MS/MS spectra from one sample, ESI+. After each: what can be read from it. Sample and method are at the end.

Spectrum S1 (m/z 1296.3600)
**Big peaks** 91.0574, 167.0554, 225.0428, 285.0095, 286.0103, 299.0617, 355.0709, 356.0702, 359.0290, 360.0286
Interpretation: Reads as siloxane background ion. Confidence 0.95. Eluted at 413 s.

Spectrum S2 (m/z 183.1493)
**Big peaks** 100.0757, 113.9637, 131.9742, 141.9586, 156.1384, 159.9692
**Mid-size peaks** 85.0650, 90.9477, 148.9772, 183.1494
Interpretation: Tentative composition C10H19N2O+. May be an in-source fragment. Much of the strong signal is not assigned to this ion. Eluted at 172 s.

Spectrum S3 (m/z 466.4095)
**Big peaks** 85.1014 [C6H13+], 89.0598, 133.0859, 239.1491 [C10H23O6+], 449.3827 [C25H53O6+ (NH3 lost)]
**Mid-size peaks** 177.1117, 352.2538, 405.2808
**Small peaks** 192.1885, 234.8779
Interpretation: [M+NH4]+ of C25H52O6; a weak lead is CCCCCCCCCCCCCCCOCCOCCOCCOCCOCCO or something close to it. Confidence 0.52. Eluted at 349 s.
Ranked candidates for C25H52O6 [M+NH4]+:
CCCCCCCCCCCCCCCOCCOCCOCCOCCOCCO, p=0.52
not listed, p=0.48

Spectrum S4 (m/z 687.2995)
**Big peaks** 687.3003 [precursor]
**Mid-size peaks** 303.0690 [C10H16NaO9+], 407.2183 [C24H32NaO4+]
**Small peaks** 88.9575, 158.8870, 264.3111, 278.1456, 409.2338 [C24H34NaO4+]
Interpretation: Likely formula C34H48O13 ([M+Na]+, ion C34H48NaO13+). Confidence 0.73. Eluted at 251 s.

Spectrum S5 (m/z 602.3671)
**Big peaks** 116.0706 [C5H10NO2+], 136.0870 [C7H10N3+], 183.1492 [C10H19N2O+], 211.1442 [C11H19N2O2+], 249.1709, 277.1656, 326.2071 [C16H28N3O4+], 487.3030 [C25H39N6O4+], 602.3676 [precursor]
**Mid-size peaks** 109.0761 [C6H9N2+]
Interpretation: Likely formula C30H47N7O6 ([M+H]+, ion C30H48N7O6+). This scan alone may not settle the call. Confidence 0.89. Eluted at 148 s.

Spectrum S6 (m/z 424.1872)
**Big peaks** 214.0511 [C7H13NNaO3S+], 311.1033 [C12H20N2NaO4S+], 424.1870 [precursor]
**Mid-size peaks** 138.0527 [C5H9NNaO2+]
**Small peaks** 327.1303
Interpretation: Likely formula C18H31N3O5S ([M+Na]+, ion C18H31N3NaO5S+). Class: Carboxylic acids and derivatives. Confidence 0.89. Eluted at 167 s.

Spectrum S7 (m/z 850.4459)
**Big peaks** 132.0809 [C9H10N+], 201.1387 [C13H17N2+], 229.1339 [C14H17N2O+], 230.1138, 257.1285 [C15H17N2O2+], 411.2036, 621.3400
**Mid-size peaks** 167.0816 [C8H11N2O2+], 349.2243 [C18H29N4O3+], 850.4468 [precursor]
Interpretation: Tentative composition C42H60N9O10+. Confidence 0.59. Eluted at 162 s.

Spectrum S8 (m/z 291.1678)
**Big peaks** 113.0210 [C3H6NaO3+], 291.1685 [precursor]
**Mid-size peaks** 120.0809 [C8H10N+], 144.1022 [C7H14NO2+]
**Small peaks** 77.9085, 154.9140
Interpretation: Tentative composition C14H24N2NaO3+. Confidence 0.83. Eluted at 175 s.

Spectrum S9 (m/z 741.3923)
**Big peaks** 120.0808 [C8H10N+], 155.0816 [C7H11N2O2+], 183.1492 [C10H19N2O+], 217.1337 [C13H17N2O+], 230.1138 [C9H16N3O4+], 337.2233, 365.2185, 484.2914, 512.2860, 741.3943 [precursor]
Interpretation: Likely formula C36H52N8O9 ([M+H]+, ion C36H53N8O9+). Confidence 0.85. Eluted at 157 s.
Ranked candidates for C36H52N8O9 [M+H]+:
CCC(C)C(NC(=O)C1CCCN1C(=O)CNC(=O)C1CCCN1C(=O)C(N)Cc1ccccc1)C(=O)N1CCCC1C(=O)NC(CC(N)=O)C(=O)O, p=0.47
not listed, p=0.53

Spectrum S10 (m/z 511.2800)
**Big peaks** 229.1548 [C11H21N2O3+], 283.1285 [C13H19N2O5+], 326.2072 [C16H28N3O4+]
**Mid-size peaks** 158.0819 [C7H12NO3+], 239.1385 [C12H19N2O3+], 380.1807 [C18H26N3O6+]
**Small peaks** 116.0702 [C5H10NO2+], 129.0472, 207.9036, 236.1193 [C15H14N3+]
Interpretation: Tentative composition C24H39N4O8+. Confidence 0.66. Eluted at 175 s.

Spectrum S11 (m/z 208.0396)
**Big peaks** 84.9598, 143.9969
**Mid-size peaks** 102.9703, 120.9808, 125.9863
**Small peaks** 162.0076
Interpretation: Reads as calcium adduct ion (CaC7H10N3O2+). Confidence 0.80. Eluted at 198 s.

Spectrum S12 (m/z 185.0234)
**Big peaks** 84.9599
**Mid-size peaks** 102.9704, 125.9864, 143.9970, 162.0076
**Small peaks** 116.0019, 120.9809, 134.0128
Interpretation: Reads as calcium adduct ion (CaC5H9N2O3+). Confidence 0.93. Eluted at 224 s.

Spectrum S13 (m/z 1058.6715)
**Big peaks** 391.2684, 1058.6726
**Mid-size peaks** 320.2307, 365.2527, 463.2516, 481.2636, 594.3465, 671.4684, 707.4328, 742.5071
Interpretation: Likely formula C53H93N7O13 ([M+Na]+, ion C53H93N7NaO13+). Class: Peptidomimetics. Confidence 0.99. Eluted at 350 s.
Ranked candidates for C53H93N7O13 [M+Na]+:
Surfactin C, CC(C)CCCCCCCCCC1CC(O)=NC(CCC(=O)O)C(O)=NC(CC(C)C)C(O)=NC(CC(C)C)C(O)=NC(C(C)C)C(O)=NC(CC(=O)O)C(O)=NC(CC(C)C)C(O)=NC(CC(C)C)C(=O)O1, p=0.30
CC(C)CCCCCCCCCCC1OC(=O)C(CC(C)C)NC(=O)C(CC(C)C)NC(=O)C(CC(=O)O)NC(=O)C(C(C)C)NC(=O)C(CC(C)C)NC(=O)C(CC(C)C)NC(=O)C(CCC(=O)O)NC1=O, p=0.10
CCCCCCCCCCCCC1CC(=O)NC(CCC(=O)O)C(=O)NC(CC(C)C)C(=O)NC(CC(C)C)C(=O)NC(C(C)C)C(=O)NC(CC(=O)O)C(=O)NC(CC(C)C)C(=O)NC(CC(C)C)C(=O)O1, p=0.10
CCC(C)CCCCCCCCC1CC(O)=NC(CCC(=O)O)C(O)=NC(CC(C)C)C(O)=NC(CC(C)C)C(O)=NC(C(C)C)C(O)=NC(CC(=O)O)C(O)=NC(CC(C)C)C(O)=NC(CC(C)C)C(=O)O1, p=0.06
CCC(C)CCCCCCCCC1CC(=O)NC(CCC(=O)O)C(=O)NC(CC(C)C)C(=O)NC(CC(C)C)C(=O)NC(C(C)C)C(=O)NC(CC(=O)O)C(=O)NC(CC(C)C)C(=O)NC(C(C)CC)C(=O)O1, p=0.06
not listed, p=0.38

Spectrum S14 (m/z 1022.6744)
**Big peaks** 84.0445 [C4H6NO+], 86.0965 [C5H12N+], 199.1805 [C11H23N2O+], 201.1233 [C9H17N2O3+], 227.1756 [C12H23N2O2+]
**Mid-size peaks** 102.0550 [C4H8NO2+], 338.2329, 356.2435, 441.2717, 685.4499
Interpretation: Likely formula C52H91N7O13 ([M+H]+, ion C52H92N7O13+). Class: Peptidomimetics. Confidence 1.00. Eluted at 339 s.
Ranked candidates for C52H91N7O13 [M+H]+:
Surfactin B, CC(C)CCCCCCCCC1CC(=O)NC(CCC(=O)O)C(=O)NC(CC(C)C)C(=O)NC(CC(C)C)C(=O)NC(C(C)C)C(=O)NC(CC(=O)O)C(=O)NC(CC(C)C)C(=O)NC(CC(C)C)C(=O)O1, p=0.30
CCC(C)CCCCCCCC1CC(=O)NC(CCC(=O)O)C(=O)NC(CC(C)C)C(=O)NC(CC(C)C)C(=O)NC(C(C)C)C(=O)NC(CC(=O)O)C(=O)NC(CC(C)C)C(=O)NC(CC(C)C)C(=O)O1, p=0.17
CCC(C)C1NC(=O)C(CC(C)C)NC(=O)C(CC(=O)O)NC(=O)C(C(C)C)NC(=O)C(CC(C)C)NC(=O)C(CC(C)C)NC(=O)C(CCC(=O)O)NC(=O)CC(CCCCCCCCC(C)C)OC1=O, p=0.16
Surfactin, CCCCCCCCCCCC1CC(=O)NC(CCC(=O)O)C(=O)NC(CC(C)C)C(=O)NC(CC(C)C)C(=O)NC(C(C)C)C(=O)NC(CC(=O)O)C(=O)NC(CC(C)C)C(=O)NC(CC(C)C)C(=O)O1, p=0.09
not listed, p=0.28

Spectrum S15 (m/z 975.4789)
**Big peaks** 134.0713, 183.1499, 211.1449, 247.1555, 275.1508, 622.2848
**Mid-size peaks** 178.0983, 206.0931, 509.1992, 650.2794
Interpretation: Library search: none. No formula scored well. Low-mass fragments fit 134.0713 C7H8N3+. Eluted at 171 s.

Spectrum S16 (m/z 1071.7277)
**Big peaks** 86.0965 [C5H12N+], 199.1808 [C11H23N2O+], 227.1754 [C12H23N2O2+], 240.2322 [C15H30NO+], 342.2636 [C19H36NO4+], 370.2591, 441.2729, 483.3422, 596.4266 [C32H58N3O7+], 685.4520
Interpretation: [M+NH4]+ of C53H95N7O14; a weak lead is CCC(C)CCCCCCCCC(O)CC(=O)NC(CCC(=O)O)C(=O)NC(CC(C)C)C(=O)NC(CC(C)C)C(=O)NC(C(=O)NC(CC(=O)O)C(=O)NC(CC(C)C)C(=O)NC(CC(C)C)C(=O)O)C(C)C or something close to it. Confidence 0.52. Eluted at 331 s.
Ranked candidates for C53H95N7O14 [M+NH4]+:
CCC(C)CCCCCCCCC(O)CC(=O)NC(CCC(=O)O)C(=O)NC(CC(C)C)C(=O)NC(CC(C)C)C(=O)NC(C(=O)NC(CC(=O)O)C(=O)NC(CC(C)C)C(=O)NC(CC(C)C)C(=O)O)C(C)C, p=0.20
CC(C)CCCCCCCCCC(O)CC(=O)NC(CCC(=O)O)C(=O)NC(CC(C)C)C(=O)NC(CC(C)C)C(=O)NC(C(=O)NC(CC(=O)O)C(=O)NC(CC(C)C)C(=O)NC(CC(C)C)C(=O)O)C(C)C, p=0.10
Gageostatin B, CCC(C)CC(C)CCCCCC(O)CC(=O)NC(CCC(=O)O)C(=O)NC(CC(C)C)C(=O)NC(CC(C)C)C(=O)NC(C(=O)NC(CC(=O)O)C(=O)NC(CC(C)C)C(=O)NC(CC(C)C)C(=O)O)C(C)C, p=0.05
not listed, p=0.65

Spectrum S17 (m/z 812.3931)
**Big peaks** 699.3133, 812.3955 [precursor]
**Mid-size peaks** 292.1275, 360.1936, 649.3316
**Small peaks** 195.0737 [C7H12N2NaO3+], 361.1961, 405.2119, 536.2464, 602.2628
Interpretation: [M+Na]+ of C41H55N7O9; a weak lead is CCC(C)C(NC(=O)C1CCCN1C(=O)CNC(=O)C1CCCN1C(=O)C(Cc1ccccc1)NC(=O)C1CCCN1C(=O)C(N)Cc1ccc(O)cc1)C(=O)O or something close to it. Confidence 0.53. Eluted at 179 s.
Ranked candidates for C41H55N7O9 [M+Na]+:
CCC(C)C(NC(=O)C1CCCN1C(=O)CNC(=O)C1CCCN1C(=O)C(Cc1ccccc1)NC(=O)C1CCCN1C(=O)C(N)Cc1ccc(O)cc1)C(=O)O, p=0.53
CC(C)CC(NC(=O)C1CCCN1C(=O)CNC(=O)C1CCCN1C(=O)C(Cc1ccccc1)NC(=O)C1CCCN1C(=O)C(N)Cc1ccc(O)cc1)C(=O)O (in silico), p=0.04
not listed, p=0.43

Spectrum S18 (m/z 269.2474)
**Big peaks** 83.0858 [C6H11+], 95.0857 [C7H11+], 109.1013 [C8H13+], 123.1170 [C9H15+], 135.1169 [C10H15+], 137.1325 [C10H17+], 149.1329, 191.1794 [C14H23+ (C3H10O2 lost)], 233.2262 [C17H29+ (2 H2O lost)], 269.2472 [precursor]
Interpretation: Likely formula C17H32O2 ([M+H]+, ion C17H33O2+). Confidence 0.83. Eluted at 319 s.

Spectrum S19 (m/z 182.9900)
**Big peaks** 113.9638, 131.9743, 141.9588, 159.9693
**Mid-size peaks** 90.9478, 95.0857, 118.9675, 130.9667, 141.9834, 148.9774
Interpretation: Reads as inorganic or metal-containing ion. Confidence 0.80. Eluted at 355 s.

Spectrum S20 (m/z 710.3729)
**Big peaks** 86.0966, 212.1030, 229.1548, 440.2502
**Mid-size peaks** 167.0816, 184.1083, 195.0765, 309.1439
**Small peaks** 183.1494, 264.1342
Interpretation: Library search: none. No formula scored well. Low-mass fragments fit 167.0816 C8H11N2O2+, 86.0966 C5H12N+. Often a marker: 86.0966 (leucine or isoleucine immonium); isomers are possible. Eluted at 164 s.

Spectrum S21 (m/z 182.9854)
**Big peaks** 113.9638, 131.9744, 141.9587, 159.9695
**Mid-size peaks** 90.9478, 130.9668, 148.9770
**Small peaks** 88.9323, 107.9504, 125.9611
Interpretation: Reads as inorganic or metal-containing ion. Confidence 0.80. Eluted at 231 s.

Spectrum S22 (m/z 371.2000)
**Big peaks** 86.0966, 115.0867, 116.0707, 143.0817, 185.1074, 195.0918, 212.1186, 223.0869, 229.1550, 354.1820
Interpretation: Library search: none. Ranked ion formulas (unconfirmed): C18H31N2O4S+, score 0.35. Low-mass fragments fit 143.0817 C6H11N2O2+, 116.0707 C5H10NO2+, 115.0867 C5H11N2O+, 86.0966 C5H12N+. Often a marker: 86.0966 (leucine or isoleucine immonium); isomers are possible. Eluted at 155 s.

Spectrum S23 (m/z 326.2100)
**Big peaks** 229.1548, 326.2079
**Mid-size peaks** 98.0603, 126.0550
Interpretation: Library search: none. No formula scored well. Low-mass fragments fit 126.0550 C6H8NO2+, 98.0603 C5H8NO+. Eluted at 182 s.

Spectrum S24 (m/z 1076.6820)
**Big peaks** 320.2310, 391.2679, 481.2641, 594.3458, 707.4268 [C39H60N2NaO8+], 1076.6853 [precursor]
**Mid-size peaks** 463.2533, 760.5217, 832.4976, 963.6033
Interpretation: [M+Na]+ of C53H95N7O14; a weak lead is CCC(C)CCCCCCCCC(O)CC(=O)NC(CCC(=O)O)C(=O)NC(CC(C)C)C(=O)NC(CC(C)C)C(=O)NC(C(=O)NC(CC(=O)O)C(=O)NC(CC(C)C)C(=O)NC(CC(C)C)C(=O)O)C(C)C or something close to it. Class: Carboxylic acids and derivatives. Confidence 0.51. Eluted at 330 s.
Ranked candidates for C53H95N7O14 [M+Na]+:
CC(C)CCCCCCCCCC(O)CC(=O)NC(CCC(=O)O)C(=O)NC(CC(C)C)C(=O)NC(CC(C)C)C(=O)NC(C(=O)NC(CC(=O)O)C(=O)NC(CC(C)C)C(=O)NC(CC(C)C)C(=O)O)C(C)C, p=0.14
CCC(C)CCCCCCCCC(O)CC(=O)NC(CCC(=O)O)C(=O)NC(CC(C)C)C(=O)NC(CC(C)C)C(=O)NC(C(=O)NC(CC(=O)O)C(=O)NC(CC(C)C)C(=O)NC(CC(C)C)C(=O)O)C(C)C, p=0.13
Gageostatin B, CCC(C)CC(C)CCCCCC(O)CC(=O)NC(CCC(=O)O)C(=O)NC(CC(C)C)C(=O)NC(CC(C)C)C(=O)NC(C(=O)NC(CC(=O)O)C(=O)NC(CC(C)C)C(=O)NC(CC(C)C)C(=O)O)C(C)C, p=0.03
not listed, p=0.70

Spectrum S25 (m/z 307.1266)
**Big peaks** 307.1266 [precursor]
**Mid-size peaks** 138.0526 [C5H9NNaO2+], 148.0226 [C2H7NNaO5+], 210.0741 [C8H13NNaO4+ (C5H7NO lost)]
**Small peaks** 88.0395 [C3H6NO2+], 102.0176 [C3H4NO3+], 146.0272, 156.0808 [C11H10N+], 164.0692 [C7H11NNaO2+], 213.1025 [C13H13N2O+ (H7NaO4 lost)]
Interpretation: Tentative composition C13H20N2NaO5+. Confidence 0.84. Eluted at 147 s.

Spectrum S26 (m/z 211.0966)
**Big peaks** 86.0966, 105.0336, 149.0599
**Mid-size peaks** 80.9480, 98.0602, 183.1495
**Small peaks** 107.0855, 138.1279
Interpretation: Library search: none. No formula scored well. Eluted at 176 s.

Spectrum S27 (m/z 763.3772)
**Big peaks** 674.3618 [C34H49N7NaO6+ (C2H3NO3 lost)], 763.3757 [precursor]
**Mid-size peaks** 139.1212 [C6H16N2Na+], 376.9539, 506.2737, 746.3490 [C36H49N7NaO9+ (NH3 lost)]
Interpretation: Tentative composition C36H52N8NaO9+. This scan alone may not settle the call. Confidence 0.68. Eluted at 148 s.
Ranked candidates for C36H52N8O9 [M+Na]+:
CCC(C)C(NC(=O)C1CCCN1C(=O)CNC(=O)C1CCCN1C(=O)C(N)Cc1ccccc1)C(=O)N1CCCC1C(=O)NC(CC(N)=O)C(=O)O, p=0.21
not listed, p=0.79

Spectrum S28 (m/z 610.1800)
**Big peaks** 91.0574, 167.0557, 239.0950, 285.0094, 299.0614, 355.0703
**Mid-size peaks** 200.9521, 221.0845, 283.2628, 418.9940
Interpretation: Reads as siloxane background ion. Confidence 0.95. Eluted at 440 s.

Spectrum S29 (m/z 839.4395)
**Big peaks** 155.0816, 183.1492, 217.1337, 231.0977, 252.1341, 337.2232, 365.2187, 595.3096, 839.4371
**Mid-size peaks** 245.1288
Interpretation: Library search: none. No formula scored well. Low-mass fragments fit 155.0816 C7H11N2O2+. Eluted at 158 s.

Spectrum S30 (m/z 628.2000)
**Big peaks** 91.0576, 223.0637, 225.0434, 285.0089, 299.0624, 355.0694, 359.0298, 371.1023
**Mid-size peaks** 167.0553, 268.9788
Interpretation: Reads as siloxane background ion. Confidence 0.95. Eluted at 351 s.

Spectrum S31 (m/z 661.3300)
**Big peaks** 465.1745 [C22H26N4NaO6+], 578.2590, 661.3322 [precursor]
**Mid-size peaks** 548.2476 [C27H35N5NaO6+]
**Small peaks** 84.0808 [C5H10N+], 120.0812 [C8H10N+], 183.1498 [C10H19N2O+], 229.1562 [C14H22NaO+], 304.7143, 376.2273 [C25H30NO2+]
Interpretation: Tentative composition C33H46N6NaO7+. Confidence 0.61. Eluted at 175 s.

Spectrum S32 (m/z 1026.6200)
**Big peaks** 84.0446 [C4H6NO+], 86.0966 [C5H12N+], 104.0530 [C4H10NS+], 201.1234 [C9H17N2O3+], 217.1377 [C10H21N2OS+], 245.1327, 324.2173, 328.1873, 342.2312 [C16H32N5OS+], 703.4029
Interpretation: Likely formula C50H87N7O13S ([M+H]+, ion C50H88N7O13S+). Confidence 0.81. Eluted at 331 s.

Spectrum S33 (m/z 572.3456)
**Big peaks** 98.0600 [C5H8NO+], 120.0809 [C8H10N+], 126.0551 [C6H8NO2+], 169.1336 [C9H17N2O+], 197.1286 [C10H17N2O2+], 217.1335 [C13H17N2O+], 245.1279 [C14H17N2O2+], 376.2230 [C20H30N3O4+], 473.2759 [C25H37N4O5+ (C5H9NO lost)], 572.3480 [precursor]
Interpretation: [M+H]+ of C30H45N5O6; a weak lead is CC(C)CC(NC(=O)C(Cc1ccccc1)NC(=O)C1CCCN1C(=O)C1CCCN1C(=O)C(N)C(C)C)C(=O)O or something close to it. Class: Polypeptides. Confidence 0.57. Eluted at 180 s.
Ranked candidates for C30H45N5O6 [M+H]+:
CC(C)CC(NC(=O)C(Cc1ccccc1)NC(=O)C1CCCN1C(=O)C1CCCN1C(=O)C(N)C(C)C)C(=O)O, p=0.57
CCC(C)C(NC(=O)C(Cc1ccccc1)NC(=O)C1CCCN1C(=O)C1CCCN1C(=O)C(N)C(C)C)C(=O)O (in silico), p=0.05
not listed, p=0.38

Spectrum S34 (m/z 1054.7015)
**Big peaks** 86.0966 [C5H12N+], 102.0550 [C4H8NO2+], 199.1804 [C11H23N2O+], 227.1757 [C12H23N2O2+], 240.2324 [C15H30NO+], 370.2591, 441.2709, 483.3429, 596.4271, 685.4509
Interpretation: [M+H]+ of C53H95N7O14; a weak lead is CCC(C)CCCCCCCCC(O)CC(=O)NC(CCC(=O)O)C(=O)NC(CC(C)C)C(=O)NC(CC(C)C)C(=O)NC(C(=O)NC(CC(=O)O)C(=O)NC(CC(C)C)C(=O)NC(CC(C)C)C(=O)O)C(C)C or something close to it. Class: Carboxylic acids and derivatives. Confidence 0.52. Eluted at 330 s.
Ranked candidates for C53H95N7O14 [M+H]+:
CCC(C)CCCCCCCCC(O)CC(=O)NC(CCC(=O)O)C(=O)NC(CC(C)C)C(=O)NC(CC(C)C)C(=O)NC(C(=O)NC(CC(=O)O)C(=O)NC(CC(C)C)C(=O)NC(CC(C)C)C(=O)O)C(C)C, p=0.19
CC(C)CCCCCCCCCC(O)CC(=O)NC(CCC(=O)O)C(=O)NC(CC(C)C)C(=O)NC(CC(C)C)C(=O)NC(C(=O)NC(CC(=O)O)C(=O)NC(CC(C)C)C(=O)NC(CC(C)C)C(=O)O)C(C)C, p=0.12
Gageostatin B, CCC(C)CC(C)CCCCCC(O)CC(=O)NC(CCC(=O)O)C(=O)NC(CC(C)C)C(=O)NC(CC(C)C)C(=O)NC(C(=O)NC(CC(=O)O)C(=O)NC(CC(C)C)C(=O)NC(CC(C)C)C(=O)O)C(C)C, p=0.05
not listed, p=0.64

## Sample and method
Organism: Bacillus
MS platform: Q Exactive
Study design: Bacillus strain 6639 was grown on solid medium at two temperatures, 30 C and 37 C, to compare its metabolite profiles. Uninoculated medium runs serve as controls.
Sample metadata: setting: 37 C incubation; medium: M solid medium; strain: 6639
Title: Bacillus 6639
Keywords: Bacillus 6639
